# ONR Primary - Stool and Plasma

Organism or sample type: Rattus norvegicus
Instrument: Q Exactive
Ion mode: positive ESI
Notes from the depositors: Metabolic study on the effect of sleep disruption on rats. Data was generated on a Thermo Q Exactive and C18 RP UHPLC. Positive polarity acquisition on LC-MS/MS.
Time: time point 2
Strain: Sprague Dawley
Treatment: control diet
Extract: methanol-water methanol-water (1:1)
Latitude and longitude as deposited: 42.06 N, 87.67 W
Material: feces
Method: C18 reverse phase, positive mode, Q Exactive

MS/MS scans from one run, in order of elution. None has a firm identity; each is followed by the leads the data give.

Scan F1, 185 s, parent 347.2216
347.2213 [95.8] "C21H31O4+ precursor"
330.2064 [11.4]
329.2097 [18.6]
311.1996 [26.0]
293.1894 [11.4]
283.1680 [20.1]
204.0634 [100.0]
180.1009 [11.6]
171.1163 [18.8] "C13H15+"
157.1014 [13.2] "C12H13+"
149.0961 [11.9] "C10H13O+"
148.0726 [16.0]
147.1172 [11.5] "C11H15+"
133.1010 [17.4] "C10H13+"
131.0855 [19.1] "C10H11+"
95.0857 [14.7] "C7H11+"
93.0702 [12.3] "C7H9+"
81.0704 [11.3] "C6H9+"
ID: Likely formula C21H30O4 ([M+H]+, ion C21H31O4+). Estimated probability 0.74.
Possible structures for C21H30O4 [M+H]+ (probability): CC12CCC(O)CC1=CCC1C2C(=O)CC2(C)C(C(=O)CO)CCC12 0.09 | CC12CCC(O)CC1=CCC1C2CCC2(C)C3C4COC12OC3CO4 0.06 | other 0.85

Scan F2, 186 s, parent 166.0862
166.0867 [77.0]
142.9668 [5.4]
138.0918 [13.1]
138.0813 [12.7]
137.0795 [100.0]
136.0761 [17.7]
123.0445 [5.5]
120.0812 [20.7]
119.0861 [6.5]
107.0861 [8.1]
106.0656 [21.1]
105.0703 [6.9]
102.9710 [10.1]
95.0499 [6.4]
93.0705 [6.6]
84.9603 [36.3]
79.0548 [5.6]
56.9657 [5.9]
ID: Composition C9H12NO2+; not identified further.

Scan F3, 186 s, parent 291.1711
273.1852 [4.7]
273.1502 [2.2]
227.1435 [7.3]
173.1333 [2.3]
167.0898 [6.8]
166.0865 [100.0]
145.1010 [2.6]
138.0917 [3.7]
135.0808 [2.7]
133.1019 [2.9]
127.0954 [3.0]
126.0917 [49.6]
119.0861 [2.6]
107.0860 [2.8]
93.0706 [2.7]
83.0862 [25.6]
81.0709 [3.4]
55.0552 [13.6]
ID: Best ion formula, uncertain: C19H24NaO+. Another ion of the same compound would help confirm this. Some main peaks are unassigned, so the spectrum may be mixed.

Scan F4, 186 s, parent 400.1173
400.1177 [100.0] "C24H18NO5+ precursor"
355.1152 [6.1]
354.1122 [77.0] "C23H16NO3+"
327.0991 [8.0]
273.1796 [5.8]
143.0565 [5.9]
71.0838 [5.1]
70.0659 [6.4] "C4H8N+"
ID: Best ion formula, uncertain: C24H18NO5+. This scan alone may not settle the call. Estimated probability 0.69.
Possible structures for C24H17NO5 [M+H]+ (probability): COc1ccc2cc(-c3oc4c(c3CC(=O)O)c(=O)[nH]c3ccccc34)ccc2c1 0.16 | other 0.84

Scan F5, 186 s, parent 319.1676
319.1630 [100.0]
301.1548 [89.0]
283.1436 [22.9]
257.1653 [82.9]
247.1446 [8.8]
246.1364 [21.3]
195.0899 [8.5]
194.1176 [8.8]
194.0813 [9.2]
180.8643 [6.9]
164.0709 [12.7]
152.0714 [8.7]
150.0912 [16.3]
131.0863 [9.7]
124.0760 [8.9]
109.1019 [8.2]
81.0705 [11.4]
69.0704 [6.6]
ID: Small ions: 152.0714 C8H10NO2+, 131.0863 C10H11+, 124.0760 C7H10NO+, 109.1019 C8H13+, 81.0705 C6H9+, 69.0704 C5H9+.

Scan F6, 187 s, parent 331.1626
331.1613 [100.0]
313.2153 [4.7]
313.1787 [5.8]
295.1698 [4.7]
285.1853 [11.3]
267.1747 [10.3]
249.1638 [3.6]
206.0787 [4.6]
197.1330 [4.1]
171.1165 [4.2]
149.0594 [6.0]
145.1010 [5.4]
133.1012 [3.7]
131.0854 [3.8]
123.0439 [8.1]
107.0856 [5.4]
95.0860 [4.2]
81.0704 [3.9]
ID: Small ions: 145.1010 C11H13+, 133.1012 C10H13+, 131.0854 C10H11+, 123.0439 C7H7O2+, 107.0856 C8H11+, 95.0860 C7H11+, 81.0704 C6H9+.

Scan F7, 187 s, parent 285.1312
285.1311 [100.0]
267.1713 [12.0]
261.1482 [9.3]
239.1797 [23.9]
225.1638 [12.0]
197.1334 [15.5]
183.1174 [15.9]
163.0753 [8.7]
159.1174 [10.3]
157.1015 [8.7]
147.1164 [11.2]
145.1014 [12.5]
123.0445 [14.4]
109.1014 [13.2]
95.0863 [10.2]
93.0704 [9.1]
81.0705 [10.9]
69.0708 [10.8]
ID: Small ions: 159.1174 C12H15+, 157.1015 C12H13+, 145.1014 C11H13+, 109.1014 C8H13+, 95.0863 C7H11+, 93.0704 C7H9+, 81.0705 C6H9+.

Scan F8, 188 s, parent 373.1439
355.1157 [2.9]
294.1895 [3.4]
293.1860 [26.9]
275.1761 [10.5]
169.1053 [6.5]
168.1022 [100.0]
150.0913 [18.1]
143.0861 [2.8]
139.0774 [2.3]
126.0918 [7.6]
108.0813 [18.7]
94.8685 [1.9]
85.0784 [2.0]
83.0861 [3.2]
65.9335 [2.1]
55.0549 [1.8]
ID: Small ions: 150.0913 C9H12NO+, 126.0918 C7H12NO+, 108.0813 C7H10N+.
